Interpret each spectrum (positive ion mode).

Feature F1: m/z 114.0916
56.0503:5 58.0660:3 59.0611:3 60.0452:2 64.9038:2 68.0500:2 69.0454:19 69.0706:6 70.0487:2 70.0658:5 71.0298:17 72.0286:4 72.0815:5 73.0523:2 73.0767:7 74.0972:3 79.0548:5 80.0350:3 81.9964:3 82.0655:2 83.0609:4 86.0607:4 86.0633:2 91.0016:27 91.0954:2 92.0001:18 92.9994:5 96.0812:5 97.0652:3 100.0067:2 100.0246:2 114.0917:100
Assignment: Ion C6H12NO+, likely [M+H]+ of C6H11NO; structure open. It comes off at 6.8 min.

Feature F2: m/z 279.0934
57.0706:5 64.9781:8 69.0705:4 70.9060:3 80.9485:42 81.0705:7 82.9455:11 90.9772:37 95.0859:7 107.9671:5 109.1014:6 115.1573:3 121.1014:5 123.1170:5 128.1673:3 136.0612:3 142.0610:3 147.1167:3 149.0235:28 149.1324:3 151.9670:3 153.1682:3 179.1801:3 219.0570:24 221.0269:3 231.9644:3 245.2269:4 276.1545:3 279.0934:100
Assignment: Composition C18H16OP+; not identified further. Some main peaks are unassigned, so the spectrum may be mixed. It comes off at 6.8 min.

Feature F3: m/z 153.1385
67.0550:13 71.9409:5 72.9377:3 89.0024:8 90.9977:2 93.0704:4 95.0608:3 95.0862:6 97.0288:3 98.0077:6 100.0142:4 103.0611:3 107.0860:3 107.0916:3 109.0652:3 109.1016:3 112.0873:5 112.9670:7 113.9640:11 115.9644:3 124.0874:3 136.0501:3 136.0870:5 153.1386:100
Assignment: Best ion formula, uncertain: C9H17N2+. It comes off at 6.8 min.

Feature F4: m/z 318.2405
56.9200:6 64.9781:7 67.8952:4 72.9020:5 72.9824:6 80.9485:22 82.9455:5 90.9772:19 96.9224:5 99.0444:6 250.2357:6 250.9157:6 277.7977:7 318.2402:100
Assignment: Composition C18H33NNaO2+; not identified further. Another ion of the same compound would help confirm this. It comes off at 6.8 min.

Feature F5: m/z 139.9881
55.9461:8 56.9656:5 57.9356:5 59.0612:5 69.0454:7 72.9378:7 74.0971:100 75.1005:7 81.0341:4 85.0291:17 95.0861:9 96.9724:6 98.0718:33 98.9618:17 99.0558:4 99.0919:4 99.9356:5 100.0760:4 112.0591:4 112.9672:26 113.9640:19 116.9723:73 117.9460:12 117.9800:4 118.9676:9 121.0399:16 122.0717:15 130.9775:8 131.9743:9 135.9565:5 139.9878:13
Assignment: Likely inorganic or metal-containing ion. A better scan would help confirm this. Confidence 0.78. It comes off at 6.9 min.

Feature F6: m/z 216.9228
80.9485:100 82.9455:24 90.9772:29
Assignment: Probably not a sample metabolite as such: salt cluster ion, C2O2ClF3Na3+. Confidence 0.97. It comes off at 6.9 min.

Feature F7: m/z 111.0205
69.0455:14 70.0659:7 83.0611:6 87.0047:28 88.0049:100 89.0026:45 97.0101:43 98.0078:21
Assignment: No confident match or formula. It comes off at 6.9 min.

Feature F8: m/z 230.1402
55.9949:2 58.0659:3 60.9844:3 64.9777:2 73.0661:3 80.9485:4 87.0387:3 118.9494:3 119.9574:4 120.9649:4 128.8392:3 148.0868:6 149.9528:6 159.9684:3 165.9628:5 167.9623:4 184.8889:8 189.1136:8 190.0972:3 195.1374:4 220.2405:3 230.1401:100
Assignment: Best ion formula, uncertain: C12H16N5+. A better scan would help confirm this. It comes off at 6.9 min.

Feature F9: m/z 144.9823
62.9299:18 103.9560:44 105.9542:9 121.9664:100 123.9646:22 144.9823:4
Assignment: Likely inorganic or metal-containing ion. Confidence 0.80. It comes off at 6.9 min.

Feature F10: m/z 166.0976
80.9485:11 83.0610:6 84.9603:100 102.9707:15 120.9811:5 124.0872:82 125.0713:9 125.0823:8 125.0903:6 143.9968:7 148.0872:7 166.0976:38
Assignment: Best ion formula, uncertain: C8H12N3O+. Some main peaks are unassigned, so the spectrum may be mixed. It comes off at 6.9 min.

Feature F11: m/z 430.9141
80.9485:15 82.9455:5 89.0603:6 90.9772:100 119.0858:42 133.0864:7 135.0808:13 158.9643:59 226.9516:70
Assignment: Probably not a sample metabolite as such: salt cluster ion, C6H6O12Na7+. Confidence 0.84. It comes off at 6.9 min.

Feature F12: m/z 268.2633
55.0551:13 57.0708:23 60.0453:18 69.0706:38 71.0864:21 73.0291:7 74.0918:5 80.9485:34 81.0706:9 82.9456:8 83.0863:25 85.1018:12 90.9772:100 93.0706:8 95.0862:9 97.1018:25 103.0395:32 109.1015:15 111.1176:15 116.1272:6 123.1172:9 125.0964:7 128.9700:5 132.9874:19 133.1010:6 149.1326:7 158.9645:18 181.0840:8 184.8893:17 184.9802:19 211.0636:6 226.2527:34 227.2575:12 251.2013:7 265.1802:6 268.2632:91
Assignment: Best ion formula, uncertain: C17H34NO+. It comes off at 6.9 min.

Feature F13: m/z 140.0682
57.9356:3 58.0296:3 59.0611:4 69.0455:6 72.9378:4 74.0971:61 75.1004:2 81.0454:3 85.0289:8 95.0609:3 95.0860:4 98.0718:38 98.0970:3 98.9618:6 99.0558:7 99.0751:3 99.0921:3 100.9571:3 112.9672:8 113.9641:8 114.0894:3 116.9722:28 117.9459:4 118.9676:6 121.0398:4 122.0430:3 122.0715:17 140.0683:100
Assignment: No confident match or formula. It comes off at 7.0 min.

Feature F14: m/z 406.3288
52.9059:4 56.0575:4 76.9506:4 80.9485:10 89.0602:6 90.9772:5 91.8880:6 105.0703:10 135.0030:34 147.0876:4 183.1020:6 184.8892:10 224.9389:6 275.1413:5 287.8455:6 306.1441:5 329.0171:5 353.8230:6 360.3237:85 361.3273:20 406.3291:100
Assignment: Ion C23H45NNaO3+, likely [M+Na]+ of C23H45NO3; structure open. Another ion of the same compound would help confirm this. Confidence 0.85. It comes off at 7.0 min.
Annotated peaks: 105.0703 = C8H9+ | 183.1020 = C10H15O3+ | 360.3237 = C22H43NNaO+ (loss of CH2O2) | 406.3291 = precursor

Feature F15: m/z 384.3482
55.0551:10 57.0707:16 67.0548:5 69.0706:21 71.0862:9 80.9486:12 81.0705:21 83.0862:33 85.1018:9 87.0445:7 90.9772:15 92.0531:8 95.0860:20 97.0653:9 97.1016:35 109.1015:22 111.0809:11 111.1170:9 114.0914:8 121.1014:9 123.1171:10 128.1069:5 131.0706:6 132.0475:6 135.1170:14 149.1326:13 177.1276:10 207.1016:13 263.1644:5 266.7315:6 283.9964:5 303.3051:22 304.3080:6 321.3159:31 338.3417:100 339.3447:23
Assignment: Composition C23H46NO3+; not identified further. Confidence 1.00. It comes off at 7.0 min.
Annotated peaks: 55.0551 = C4H7+ | 57.0707 = C4H9+ | 67.0548 = C5H7+ | 69.0706 = C5H9+ | 71.0862 = C5H11+ | 81.0705 = C6H9+ | 83.0862 = C6H11+ | 85.1018 = C6H13+ | 87.0445 = C4H7O2+ | 95.0860 = C7H11+ | 97.0653 = C6H9O+ | 97.1016 = C7H13+ | 109.1015 = C8H13+ | 111.0809 = C7H11O+ | 111.1170 = C8H15+ | 114.0914 = C6H12NO+ | 121.1014 = C9H13+ | 123.1171 = C9H15+ | 128.1069 = C7H14NO+ | 131.0706 = C6H11O3+ | 135.1170 = C10H15+ | 149.1326 = C11H17+ | 177.1276 = C12H17O+ | 303.3051 = C22H39+ (loss of CH7NO3) | 321.3159 = C22H41O+ (loss of CH5NO2)

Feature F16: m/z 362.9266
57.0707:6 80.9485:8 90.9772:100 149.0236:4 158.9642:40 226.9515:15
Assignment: Probably not a sample metabolite as such: salt cluster ion, C5H5O10Na6+. Confidence 0.94. It comes off at 7.1 min.

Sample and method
Mass spectrometer: Q Exactive
Study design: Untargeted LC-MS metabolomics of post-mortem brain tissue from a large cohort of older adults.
Material: standard mix
Run type: standard
Data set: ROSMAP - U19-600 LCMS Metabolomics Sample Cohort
